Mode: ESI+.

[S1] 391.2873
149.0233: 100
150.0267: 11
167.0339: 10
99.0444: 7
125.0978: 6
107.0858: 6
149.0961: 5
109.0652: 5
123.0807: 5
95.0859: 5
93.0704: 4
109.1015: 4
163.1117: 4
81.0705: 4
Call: Candidate ion formulas, none certain: C21H43O4S+, score 0.28. By mass alone: 149.0961 C10H13O+, 109.0652 C7H9O+, 107.0858 C8H11+, 99.0444 C5H7O2+. Observed at 4.4 min.

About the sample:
Species: Homo sapiens
Mass spectrometer: Q Exactive
Preparation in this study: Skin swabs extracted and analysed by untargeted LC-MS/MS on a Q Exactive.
Material: skin swab
Project: MS Person Group 2
Accession: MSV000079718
